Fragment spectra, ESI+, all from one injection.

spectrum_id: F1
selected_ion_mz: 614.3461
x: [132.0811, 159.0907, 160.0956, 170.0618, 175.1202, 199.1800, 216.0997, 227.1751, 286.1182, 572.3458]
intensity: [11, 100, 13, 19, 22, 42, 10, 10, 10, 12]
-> Small ions: 159.0907 C10H11N2+, 132.0811 C9H10N+. No formula scored well. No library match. RT 3.8 min.

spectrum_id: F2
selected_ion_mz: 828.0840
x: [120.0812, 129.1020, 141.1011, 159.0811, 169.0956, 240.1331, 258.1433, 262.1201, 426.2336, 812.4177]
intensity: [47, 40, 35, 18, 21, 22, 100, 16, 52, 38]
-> Small ions: 129.1020 C6H13N2O+, 120.0812 C8H10N+. No formula scored well. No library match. RT 4.8 min.

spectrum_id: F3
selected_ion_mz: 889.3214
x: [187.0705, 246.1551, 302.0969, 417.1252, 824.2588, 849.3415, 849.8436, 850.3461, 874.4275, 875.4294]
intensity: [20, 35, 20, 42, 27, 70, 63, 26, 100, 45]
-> No formula scored well. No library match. RT 2.8 min.

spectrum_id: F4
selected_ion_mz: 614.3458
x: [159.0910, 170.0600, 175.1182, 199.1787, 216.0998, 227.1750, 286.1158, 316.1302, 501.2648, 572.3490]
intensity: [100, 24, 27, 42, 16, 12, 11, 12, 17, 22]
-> Small ions: 159.0910 C10H11N2+. No formula scored well. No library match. RT 3.8 min.

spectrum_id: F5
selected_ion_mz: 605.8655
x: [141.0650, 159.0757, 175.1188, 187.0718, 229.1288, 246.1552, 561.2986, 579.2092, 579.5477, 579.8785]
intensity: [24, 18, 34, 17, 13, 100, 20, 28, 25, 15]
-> Small ions: 159.0757 C6H11N2O3+, 141.0650 C6H9N2O2+. No formula scored well. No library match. RT 2.9 min.

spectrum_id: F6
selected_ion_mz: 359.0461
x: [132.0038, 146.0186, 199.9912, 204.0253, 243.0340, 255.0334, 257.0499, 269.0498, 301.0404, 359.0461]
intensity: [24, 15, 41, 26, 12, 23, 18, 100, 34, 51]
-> Candidate ion formulas, none certain: C11H11N4O10+, score 0.44. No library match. RT 0.2 min.

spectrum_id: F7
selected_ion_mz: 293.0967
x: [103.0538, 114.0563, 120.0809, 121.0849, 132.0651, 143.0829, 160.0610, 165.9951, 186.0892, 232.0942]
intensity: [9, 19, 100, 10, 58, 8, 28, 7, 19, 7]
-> Peaks explained: 160.0610 C6H10NO4+, 132.0651 C5H10NO3+, 120.0809 C8H10N+. Tentatively EDTA, O=C(O)CN(CCN(CC(=O)O)CC(=O)O)CC(=O)O (C10H16N2O8, [M+H]+). Likely class: Carboxylic acids and derivatives. Confidence 0.67. RT 1.3 min.
Chance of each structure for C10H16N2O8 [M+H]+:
EDTA, O=C(O)CN(CCN(CC(=O)O)CC(=O)O)CC(=O)O: 0.67
O=COCN(CCN(CC(=O)O)CC(=O)O)CC(=O)O: 0.04
O=CC(O)N(CCN(CC(=O)O)CC(=O)O)CC(=O)O: 0.04
not listed: 0.25

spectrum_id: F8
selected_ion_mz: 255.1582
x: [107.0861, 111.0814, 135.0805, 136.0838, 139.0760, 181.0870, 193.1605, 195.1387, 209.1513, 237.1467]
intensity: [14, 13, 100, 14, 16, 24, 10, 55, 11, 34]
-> Neutral losses: H2O to 237.1467. Fragment formulas: 135.0805 C9H11O+, 107.0861 C8H11+. Ion formula C14H23O4+; adduct and structure open. RT 4.8 min.

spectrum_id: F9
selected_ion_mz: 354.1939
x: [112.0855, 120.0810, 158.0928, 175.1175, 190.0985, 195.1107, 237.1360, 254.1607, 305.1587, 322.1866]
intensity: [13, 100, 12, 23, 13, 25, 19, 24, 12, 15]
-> Small ions: 120.0810 C8H10N+. No formula scored well. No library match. RT 3.4 min.

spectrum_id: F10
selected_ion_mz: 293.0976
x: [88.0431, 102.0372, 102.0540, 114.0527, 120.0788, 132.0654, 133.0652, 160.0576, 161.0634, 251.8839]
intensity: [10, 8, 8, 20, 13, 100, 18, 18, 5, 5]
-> Assigned ions: 133.0652 C9H9O+, 132.0654 C5H10NO3+, 102.0540 C4H8NO2+. Likely EDTA, O=C(O)CN(CCN(CC(=O)O)CC(=O)O)CC(=O)O (C10H16N2O8, [M+H]+). Likely class: Carboxylic acids and derivatives. Confidence 0.70. RT 1.4 min.
Chance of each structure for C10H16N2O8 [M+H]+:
EDTA, O=C(O)CN(CCN(CC(=O)O)CC(=O)O)CC(=O)O: 0.70
O=CC(O)N(CCN(CC(=O)O)CC(=O)O)CC(=O)O: 0.06
not listed: 0.24

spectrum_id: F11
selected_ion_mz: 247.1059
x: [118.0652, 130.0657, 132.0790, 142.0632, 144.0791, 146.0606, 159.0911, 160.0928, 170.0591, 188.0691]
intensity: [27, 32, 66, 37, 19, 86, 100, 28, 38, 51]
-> Small ions: 159.0911 C10H11N2+, 118.0652 C8H8N+. No formula scored well. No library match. RT 3.1 min.

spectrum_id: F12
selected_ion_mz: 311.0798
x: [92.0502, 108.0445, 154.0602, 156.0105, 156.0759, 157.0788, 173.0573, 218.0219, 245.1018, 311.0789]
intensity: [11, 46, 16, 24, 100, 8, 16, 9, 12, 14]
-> Main product ions: 156.0759 C6H10N3O2+, 156.0105 C6H6NO2S+, 108.0445 C6H6NO+. Likely Sulfadimethoxine, COc1cc(NS(=O)(=O)c2ccc(N)cc2)nc(OC)n1 (C12H14N4O4S, [M+H]+). Likely class: Benzene and substituted derivatives. Confidence 0.78. RT 3.8 min.
Chance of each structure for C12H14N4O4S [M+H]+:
Sulfadimethoxine, COc1cc(NS(=O)(=O)c2ccc(N)cc2)nc(OC)n1: 0.78
sulphamoprine, COc1cc(OC)nc(NS(=O)(=O)c2ccc(N)cc2)n1: 0.09
Sulfadoxine, COc1ncnc(NS(=O)(=O)c2ccc(N)cc2)c1OC: 0.05
not listed: 0.08

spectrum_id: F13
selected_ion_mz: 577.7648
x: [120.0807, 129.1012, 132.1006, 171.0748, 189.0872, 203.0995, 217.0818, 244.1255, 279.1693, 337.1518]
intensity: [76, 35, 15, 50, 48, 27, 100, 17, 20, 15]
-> Small ions: 120.0807 C8H10N+. No formula scored well. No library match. RT 3.1 min.

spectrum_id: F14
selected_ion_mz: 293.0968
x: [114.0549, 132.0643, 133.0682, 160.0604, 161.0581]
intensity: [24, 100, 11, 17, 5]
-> Tentatively EDTA, O=C(O)CN(CCN(CC(=O)O)CC(=O)O)CC(=O)O (C10H16N2O8, [M+H]+). Likely class: Carboxylic acids and derivatives. This scan alone may not settle the call. Confidence 0.60. RT 0.8 min.
Chance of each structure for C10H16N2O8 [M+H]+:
EDTA, O=C(O)CN(CCN(CC(=O)O)CC(=O)O)CC(=O)O: 0.60
not listed: 0.40

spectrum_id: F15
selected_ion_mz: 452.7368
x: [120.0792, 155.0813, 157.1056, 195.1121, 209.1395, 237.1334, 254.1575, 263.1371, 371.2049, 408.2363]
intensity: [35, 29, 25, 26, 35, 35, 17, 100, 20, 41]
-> Small ions: 155.0813 C7H11N2O2+. No formula scored well. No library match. RT 3.5 min.

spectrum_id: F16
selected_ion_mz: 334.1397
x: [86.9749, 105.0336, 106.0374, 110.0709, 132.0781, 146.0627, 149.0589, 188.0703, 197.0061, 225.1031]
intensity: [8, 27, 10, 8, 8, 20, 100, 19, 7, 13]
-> Tentatively Golotimod, NC(CCC(=O)NC(Cc1c[nH]c2ccccc12)C(=O)O)C(=O)O or a related isomer (C16H19N3O5, [M+H]+). This scan alone may not settle the call. Confidence 0.61. RT 2.3 min.
Chance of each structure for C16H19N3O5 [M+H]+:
Golotimod, NC(CCC(=O)NC(Cc1c[nH]c2ccccc12)C(=O)O)C(=O)O: 0.23
O=C(CCCC(=O)NC(Cc1c[nH]c2ccccc12)C(=O)O)NO: 0.05
not listed: 0.72

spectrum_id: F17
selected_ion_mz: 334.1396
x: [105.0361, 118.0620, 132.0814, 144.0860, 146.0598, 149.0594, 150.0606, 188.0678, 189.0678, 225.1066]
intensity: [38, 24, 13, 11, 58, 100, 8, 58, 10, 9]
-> Tentatively Golotimod, NC(CCC(=O)NC(Cc1c[nH]c2ccccc12)C(=O)O)C(=O)O or a related isomer (C16H19N3O5, [M+H]+). Likely class: Carboxylic acids and derivatives. This scan alone may not settle the call. Confidence 0.65. RT 2.3 min.
Chance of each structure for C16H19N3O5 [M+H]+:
Golotimod, NC(CCC(=O)NC(Cc1c[nH]c2ccccc12)C(=O)O)C(=O)O: 0.25
O=C(CCCC(=O)NC(Cc1c[nH]c2ccccc12)C(=O)O)NO: 0.05
not listed: 0.70

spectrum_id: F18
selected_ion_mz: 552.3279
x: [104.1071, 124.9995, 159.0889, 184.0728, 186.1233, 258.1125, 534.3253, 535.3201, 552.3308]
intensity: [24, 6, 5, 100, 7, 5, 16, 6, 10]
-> Fragments: 258.1125 C15H16NO3+, 124.9995 C2H6O4P+, 104.1071 C5H14NO+. Tentatively the lipid LPC 18:2;O2 (C26H50NO9P, [M+H]+). Confidence 0.71. RT 4.6 min.

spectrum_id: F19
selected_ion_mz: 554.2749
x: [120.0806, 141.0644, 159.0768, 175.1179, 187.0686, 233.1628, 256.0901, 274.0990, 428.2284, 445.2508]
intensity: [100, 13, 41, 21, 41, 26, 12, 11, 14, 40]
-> Small ions: 120.0806 C8H10N+. No formula scored well. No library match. RT 3.0 min.

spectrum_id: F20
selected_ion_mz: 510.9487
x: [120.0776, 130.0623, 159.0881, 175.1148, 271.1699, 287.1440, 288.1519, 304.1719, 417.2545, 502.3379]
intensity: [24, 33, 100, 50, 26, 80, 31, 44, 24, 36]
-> Ion formula probably C19H17Br2N2O5+. Some main peaks are unassigned, so the spectrum may be mixed. RT 4.1 min.

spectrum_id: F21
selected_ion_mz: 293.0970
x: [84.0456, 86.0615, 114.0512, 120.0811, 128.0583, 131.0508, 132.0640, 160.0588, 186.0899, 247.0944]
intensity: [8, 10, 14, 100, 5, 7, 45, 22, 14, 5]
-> Ion formula probably C10H17N2O8+. This scan alone may not settle the call. RT 1.3 min.

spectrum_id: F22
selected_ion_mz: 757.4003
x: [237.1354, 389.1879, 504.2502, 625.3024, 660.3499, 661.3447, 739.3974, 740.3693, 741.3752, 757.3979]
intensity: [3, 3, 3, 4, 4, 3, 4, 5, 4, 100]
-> Tentatively [des-Phe(8), des-Arg(9)]-bradykinin, N=C(N)NCCCC(N)C(=O)N1CCCC1C(=O)N1CCCC1C(=O)NCC(=O)NC(Cc1ccccc1)C(=O)NC(CO)C(=O)N1CCCC1C(=O)O or a related isomer (C35H52N10O9, [M+H]+). This scan alone may not settle the call. Confidence 0.64. RT 2.8 min.
Chance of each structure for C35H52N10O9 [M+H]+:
[des-Phe(8), des-Arg(9)]-bradykinin, N=C(N)NCCCC(N)C(=O)N1CCCC1C(=O)N1CCCC1C(=O)NCC(=O)NC(Cc1ccccc1)C(=O)NC(CO)C(=O)N1CCCC1C(=O)O: 0.64
not listed: 0.36

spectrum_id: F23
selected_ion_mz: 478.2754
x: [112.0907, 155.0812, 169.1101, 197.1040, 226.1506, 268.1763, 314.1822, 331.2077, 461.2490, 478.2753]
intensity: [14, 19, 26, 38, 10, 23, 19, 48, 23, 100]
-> Neutral losses: NH3 to 461.2490. Assigned ions: 461.2490 C22H33N6O5+, 331.2077 C13H27N6O4+, 314.1822 C13H24N5O4+, 268.1763 C12H22N5O2+, 226.1506 C6H20N5O4+, 155.0812 C7H11N2O2+. Ion formula probably C22H36N7O5+. Confidence 0.54. RT 2.6 min.

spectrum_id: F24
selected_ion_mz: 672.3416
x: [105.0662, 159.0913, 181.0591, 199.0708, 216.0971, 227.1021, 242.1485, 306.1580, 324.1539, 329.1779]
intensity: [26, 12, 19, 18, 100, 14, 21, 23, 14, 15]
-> Small ions: 159.0913 C10H11N2+. No formula scored well. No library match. RT 3.7 min.

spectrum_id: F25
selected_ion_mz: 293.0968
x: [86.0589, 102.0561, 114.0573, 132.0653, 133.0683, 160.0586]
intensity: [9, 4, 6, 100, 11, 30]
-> Tentatively EDTA, O=C(O)CN(CCN(CC(=O)O)CC(=O)O)CC(=O)O (C10H16N2O8, [M+H]+). Likely class: Carboxylic acids and derivatives. This scan alone may not settle the call. Confidence 0.60. RT 0.9 min.
Chance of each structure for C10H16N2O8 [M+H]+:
EDTA, O=C(O)CN(CCN(CC(=O)O)CC(=O)O)CC(=O)O: 0.60
not listed: 0.40

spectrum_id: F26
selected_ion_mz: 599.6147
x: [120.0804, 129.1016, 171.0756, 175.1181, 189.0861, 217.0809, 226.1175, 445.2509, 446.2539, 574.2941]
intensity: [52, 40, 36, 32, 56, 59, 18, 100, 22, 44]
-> Small ions: 171.0756 C7H11N2O3+, 120.0804 C8H10N+. No formula scored well. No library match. RT 2.9 min.

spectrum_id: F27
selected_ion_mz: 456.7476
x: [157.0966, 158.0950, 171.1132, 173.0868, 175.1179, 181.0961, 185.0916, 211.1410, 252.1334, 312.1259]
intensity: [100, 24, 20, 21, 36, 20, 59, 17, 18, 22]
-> No formula scored well. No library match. RT 2.4 min.

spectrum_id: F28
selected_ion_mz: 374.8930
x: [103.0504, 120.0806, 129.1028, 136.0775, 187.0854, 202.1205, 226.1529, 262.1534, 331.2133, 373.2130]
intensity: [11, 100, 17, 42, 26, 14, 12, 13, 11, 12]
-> Small ions: 120.0806 C8H10N+. No formula scored well. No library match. RT 3.5 min.

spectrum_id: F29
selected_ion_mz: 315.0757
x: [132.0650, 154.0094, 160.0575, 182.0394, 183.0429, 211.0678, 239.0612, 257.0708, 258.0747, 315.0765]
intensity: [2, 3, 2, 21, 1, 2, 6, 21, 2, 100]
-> Small ions: 132.0650 C5H10NO3+. Candidate ion formulas, none certain: C11H15N4O5S+, score 0.19. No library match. RT 0.3 min.

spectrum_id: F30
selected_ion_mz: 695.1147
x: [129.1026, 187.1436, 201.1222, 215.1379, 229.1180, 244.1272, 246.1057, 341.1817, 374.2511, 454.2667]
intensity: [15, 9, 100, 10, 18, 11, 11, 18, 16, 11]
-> Small ions: 129.1026 C6H13N2O+. No formula scored well. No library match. RT 4.2 min.

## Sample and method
Species: Mus musculus
Instrument: impact
Study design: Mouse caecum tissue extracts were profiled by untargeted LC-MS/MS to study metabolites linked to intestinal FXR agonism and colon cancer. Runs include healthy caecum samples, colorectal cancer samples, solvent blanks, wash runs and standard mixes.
Material: caecum tissue
Extract: methanol-water (1:1)
Health: colorectal cancer
Method: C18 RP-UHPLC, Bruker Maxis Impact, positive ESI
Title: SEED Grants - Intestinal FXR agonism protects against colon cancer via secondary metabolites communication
